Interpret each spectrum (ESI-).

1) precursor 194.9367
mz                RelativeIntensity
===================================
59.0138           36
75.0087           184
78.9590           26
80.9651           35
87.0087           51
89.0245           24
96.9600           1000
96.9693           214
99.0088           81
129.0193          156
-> Probably not a sample metabolite as such: salt cluster ion, H4O8SP-. (p = 0.96) The spectrum may be mixed. Retention 0.9 min. CE 30.

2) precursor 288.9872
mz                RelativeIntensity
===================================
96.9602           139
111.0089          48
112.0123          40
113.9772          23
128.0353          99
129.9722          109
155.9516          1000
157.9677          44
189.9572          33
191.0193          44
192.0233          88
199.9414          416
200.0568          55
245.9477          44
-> Likely inorganic or metal-containing ion. (p = 0.80). Retention 0.8 min. CE 30.

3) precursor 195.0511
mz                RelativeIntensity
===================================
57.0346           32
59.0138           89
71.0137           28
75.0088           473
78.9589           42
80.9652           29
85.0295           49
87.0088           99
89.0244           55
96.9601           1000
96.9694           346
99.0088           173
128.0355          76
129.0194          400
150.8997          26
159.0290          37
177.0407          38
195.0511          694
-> Ion formula C6H11O7-; adduct and structure open. Retention 0.9 min. CE 30.

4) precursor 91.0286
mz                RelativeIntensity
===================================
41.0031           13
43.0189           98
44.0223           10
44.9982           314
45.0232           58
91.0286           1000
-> Neutral losses: CH2O2 to 45.0232. Fragments with one fitting formula: 43.0189 C2H3O-. Retention 0.9 min. CE 30.

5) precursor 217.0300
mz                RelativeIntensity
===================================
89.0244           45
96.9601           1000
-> Likely inorganic or metal-containing ion. (p = 0.80) The spectrum may be mixed. Retention 0.8 min. CE 30.

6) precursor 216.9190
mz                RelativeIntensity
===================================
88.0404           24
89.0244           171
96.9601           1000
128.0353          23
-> Likely inorganic or metal-containing ion. This scan alone may not settle the call. (p = 0.78) The spectrum may be mixed. Retention 0.9 min. CE 30.

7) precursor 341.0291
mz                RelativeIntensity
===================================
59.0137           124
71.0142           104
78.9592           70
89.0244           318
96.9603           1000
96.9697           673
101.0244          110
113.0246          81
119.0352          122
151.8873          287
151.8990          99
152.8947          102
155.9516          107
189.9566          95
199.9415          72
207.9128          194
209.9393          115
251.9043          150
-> Likely inorganic or metal-containing ion. (p = 0.80). Retention 0.8 min. CE 30.

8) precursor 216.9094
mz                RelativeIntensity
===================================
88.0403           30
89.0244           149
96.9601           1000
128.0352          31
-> Likely inorganic or metal-containing ion. (p = 0.80) The spectrum may be mixed. Retention 0.9 min. CE 30.

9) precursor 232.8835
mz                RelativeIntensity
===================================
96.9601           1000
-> Likely inorganic or metal-containing ion. This scan alone may not settle the call. (p = 0.78). Retention 0.8 min. CE 30.

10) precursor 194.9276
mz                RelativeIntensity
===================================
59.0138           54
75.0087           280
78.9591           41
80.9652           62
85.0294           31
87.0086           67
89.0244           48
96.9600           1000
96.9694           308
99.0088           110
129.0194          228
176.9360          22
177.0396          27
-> Likely inorganic or metal-containing ion. This scan alone may not settle the call. (p = 0.78) The spectrum may be mixed. Retention 0.9 min. CE 30.

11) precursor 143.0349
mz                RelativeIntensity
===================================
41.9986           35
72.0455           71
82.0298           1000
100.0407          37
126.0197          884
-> Best ion formula, uncertain: C6H7O4-. Some main peaks are unassigned, so the spectrum may be mixed. Retention 0.8 min. CE 30.

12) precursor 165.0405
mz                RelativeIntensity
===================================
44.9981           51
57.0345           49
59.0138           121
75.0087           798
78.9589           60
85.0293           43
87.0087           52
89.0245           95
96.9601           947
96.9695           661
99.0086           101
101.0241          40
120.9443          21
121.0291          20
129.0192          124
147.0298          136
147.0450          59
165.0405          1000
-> Ion formula C5H9O6-; adduct and structure open. Retention 0.9 min. CE 30.

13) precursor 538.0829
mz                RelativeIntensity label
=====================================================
78.9590           72                O3P-
85.0295           39
87.0087           76                C3H3O3-
111.0088          497               C5H3O3-
112.0121          94
129.0193          38
173.0092          53                C6H5O6-
191.0197          1000              C6H7O7-
192.0231          299
211.0013          228               C5H8O7P-
212.0045          49
346.0557          86                C10H13N5O7P-
347.0574          86
-> C16H21N5O14P-; most likely C16H22N5O14P as [M-H]-. No structure assigned. Class: Purine nucleotides. (p = 0.86). Retention 0.9 min. CE 30.
Candidates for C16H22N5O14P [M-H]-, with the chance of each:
Nc1ncnc2c1ncn2C1OC(COP(=O)(O)OC(=O)C(O)C(O)C(O)C(O)C(=O)O)C(O)C1O (in silico), p=0.06
Nc1ncnc2c1ncn2C1OC(COP(=O)(O)OC(C(=O)O)C(O)C(O)C(O)C(=O)O)C(O)C1O (in silico), p=0.06
none of these, p=0.88

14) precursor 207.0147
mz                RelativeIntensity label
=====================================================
57.0345           65                C3H5O-
59.0138           301               C2H3O2-
71.0140           49                C3H3O2-
73.0294           953               C3H5O2-
83.0138           285               C4H3O2-
87.0088           237               C3H3O3-
89.0241           75                C3H5O3-
99.0087           113               C4H3O3-
101.0243          288               C4H5O3-
103.0036          102               C3H3O4-
115.0038          45                C4H3O4- (loss of C2H4O4)
127.0037          1000              C5H3O4- (loss of CH4O4)
133.0141          90                C4H5O5- (loss of C2H2O3)
133.0505          170
161.0455          896
164.0384          92
189.0040          499               C6H5O7- (loss of H2O)
207.0149          265               C6H7O8- precursor
-> [M-H]- of C6H8O8; best candidate, uncertain: Hydroxycitric acid, O=C(O)CC(O)(C(=O)O)C(O)C(=O)O. Class: Carboxylic acids and derivatives. (p = 0.52) The spectrum may be mixed. Retention 0.9 min. CE 30.
Candidates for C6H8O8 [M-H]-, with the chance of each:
Hydroxycitric acid, O=C(O)CC(O)(C(=O)O)C(O)C(=O)O, p=0.52
2,3-dihydroxypropane-1,1,3-tricarboxylic acid, O=C(O)C(O)C(O)C(C(=O)O)C(=O)O, p=0.04
1,3-dihydroxypropane-1,2,3-tricarboxylic acid, O=C(O)C(O)C(C(=O)O)C(O)C(=O)O, p=0.04
O=C(O)C(O)C(O)C1(O)OC1C(=O)O, p=0.04
none of these, p=0.36

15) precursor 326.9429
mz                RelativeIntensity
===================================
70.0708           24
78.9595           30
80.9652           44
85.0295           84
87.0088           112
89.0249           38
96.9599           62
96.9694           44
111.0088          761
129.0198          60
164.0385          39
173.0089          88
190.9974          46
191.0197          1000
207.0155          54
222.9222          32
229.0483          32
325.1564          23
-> Fragments with one fitting formula: 111.0088 C5H3O3-, 87.0088 C3H3O3-, 85.0295 C4H5O2-. Retention 0.9 min. CE 30.

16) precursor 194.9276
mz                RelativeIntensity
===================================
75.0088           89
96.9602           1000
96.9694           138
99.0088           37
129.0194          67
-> Likely inorganic or metal-containing ion. This scan alone may not settle the call. (p = 0.78). Retention 0.8 min. CE 30.

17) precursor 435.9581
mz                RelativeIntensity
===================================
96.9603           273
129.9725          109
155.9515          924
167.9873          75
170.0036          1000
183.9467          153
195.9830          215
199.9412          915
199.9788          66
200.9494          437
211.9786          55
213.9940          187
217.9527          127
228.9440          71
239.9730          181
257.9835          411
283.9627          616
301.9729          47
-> Likely inorganic or metal-containing ion. (p = 0.80). Retention 0.8 min. CE 30.

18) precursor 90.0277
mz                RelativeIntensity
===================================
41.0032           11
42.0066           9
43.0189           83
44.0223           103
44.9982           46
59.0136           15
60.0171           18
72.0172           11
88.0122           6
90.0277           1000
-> Ion formula C3H5O3-; adduct and structure open. The selected precursor is its M+1 isotope peak. (p = 0.98). Retention 0.8 min. CE 30.

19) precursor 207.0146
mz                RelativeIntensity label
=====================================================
57.0347           55                C3H5O-
59.0138           163               C2H3O2-
73.0295           684               C3H5O2-
78.9859           27
83.0138           269               C4H3O2-
87.0087           204               C3H3O3-
96.9603           33
99.0085           107               C4H3O3-
101.0244          276               C4H5O3-
103.0036          92                C3H3O4-
115.0039          56                C4H3O4- (loss of C2H4O4)
117.0191          28
127.0037          1000              C5H3O4- (loss of CH4O4)
133.0141          119               C4H5O5- (loss of C2H2O3)
133.0505          52
161.0457          441
189.0041          447               C6H5O7- (loss of H2O)
207.0147          324               C6H7O8- precursor
-> [M-H]- of C6H8O8; best candidate, uncertain: Hydroxycitric acid, O=C(O)CC(O)(C(=O)O)C(O)C(=O)O. Class: Carboxylic acids and derivatives. (p = 0.52) The spectrum may be mixed. Retention 0.8 min. CE 30.
Candidates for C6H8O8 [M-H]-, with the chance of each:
Hydroxycitric acid, O=C(O)CC(O)(C(=O)O)C(O)C(=O)O, p=0.52
2,3-dihydroxypropane-1,1,3-tricarboxylic acid, O=C(O)C(O)C(O)C(C(=O)O)C(=O)O, p=0.04
1,3-dihydroxypropane-1,2,3-tricarboxylic acid, O=C(O)C(O)C(C(=O)O)C(O)C(=O)O, p=0.04
O=C(O)C(O)C(O)C1(O)OC1C(=O)O, p=0.04
none of these, p=0.36

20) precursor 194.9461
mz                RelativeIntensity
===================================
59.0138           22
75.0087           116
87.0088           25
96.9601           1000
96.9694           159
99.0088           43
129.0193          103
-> Likely inorganic or metal-containing ion. (p = 0.80) The spectrum may be mixed. Retention 0.8 min. CE 30.

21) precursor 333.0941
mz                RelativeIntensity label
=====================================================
87.0087           162               C3H3O3-
89.0244           1000              C3H5O3-
96.9603           98
96.9678           21
110.0247          34
111.0084          26
128.0354          27
155.9514          97
169.0124          32
191.0199          58                C6H7O7-
199.9410          34
200.0564          75                C8H10NO5-
213.0034          40                C8H5O7-
216.9292          70
228.9418          128
243.0618          126               C9H11N2O6- (loss of C3H6O3)
252.9476          50
288.9124          23
-> Best ion formula, uncertain: C12H17N2O9-. (p = 0.53). Retention 0.9 min. CE 30.

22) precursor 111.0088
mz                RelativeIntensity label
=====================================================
41.0033           21
41.9986           60
67.0189           525               C4H3O- (loss of CO2)
111.0090          1000              C5H3O3- precursor
-> [M-H]- of C5H4O3; best candidate, uncertain: 2-Furoic acid, O=C(O)c1ccco1. (p = 0.51). Retention 0.9 min. CE 30.
Candidates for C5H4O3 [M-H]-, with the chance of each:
2-Furoic acid, O=C(O)c1ccco1, p=0.51
4-hydroxycyclopent-4-ene-1,3-dione, O=C1C=C(O)C(=O)C1, p=0.09
3-Furoic acid, O=C(O)c1ccoc1, p=0.07
4-hydroxy-5-methylidenefuran-2-one, C=C1OC(=O)C=C1O, p=0.06
none of these, p=0.27

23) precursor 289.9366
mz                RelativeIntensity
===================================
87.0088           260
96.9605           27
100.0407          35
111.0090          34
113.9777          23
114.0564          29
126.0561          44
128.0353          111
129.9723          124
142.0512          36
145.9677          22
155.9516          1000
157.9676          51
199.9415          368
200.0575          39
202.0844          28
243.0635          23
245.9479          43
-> Fragments with one fitting formula: 87.0088 C3H3O3-. Retention 0.9 min. CE 30.

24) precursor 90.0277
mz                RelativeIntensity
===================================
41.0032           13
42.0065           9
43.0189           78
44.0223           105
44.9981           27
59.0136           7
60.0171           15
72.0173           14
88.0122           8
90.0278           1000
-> Ion formula C3H5O3-; adduct and structure open. The selected precursor is its M+1 isotope peak. Retention 0.9 min. CE 30.

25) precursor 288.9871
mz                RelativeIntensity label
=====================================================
74.0249           37
80.9657           39
85.0297           59                C4H5O2-
87.0087           105               C3H3O3-
96.9601           712               HO4S-
110.0247          87
111.0088          1000              C5H3O3-
128.0356          60
129.0195          42                C5H5O4-
129.9726          97
155.9515          415
172.1095          30
173.0094          87
191.0197          854               C6H7O7- (loss of H2O4S)
199.9410          212
200.0564          134
200.9732          52
243.0619          229
-> C6H9O11S-; most likely C6H10O11S as [M-H]-. No structure assigned. (p = 0.89). Retention 0.9 min. CE 30.
Candidates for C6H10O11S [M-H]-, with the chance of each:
O=C(O)C(O)C(O)C(OS(=O)(=O)O)C(O)C(=O)O (in silico), p=0.11
3,4,5,6-tetrahydroxy-2-sulfooxyoxane-2-carboxylic acid, O=C(O)C1(OS(=O)(=O)O)OC(O)C(O)C(O)C1O, p=0.05
none of these, p=0.84

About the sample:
Source: Lacticaseibacillus casei
Instrument: Thermo Orbitrap Exploris 120
Study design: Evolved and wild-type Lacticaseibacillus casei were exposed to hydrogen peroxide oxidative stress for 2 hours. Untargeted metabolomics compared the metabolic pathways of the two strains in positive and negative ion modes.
Sample metadata: treatment: hydrogen peroxide oxidative stress; time: 2 hours; dose: 1.5 mM; material: bacterial cells; genotype: wild type; medium: MRS; method: negative ion mode, reversed phase
Study: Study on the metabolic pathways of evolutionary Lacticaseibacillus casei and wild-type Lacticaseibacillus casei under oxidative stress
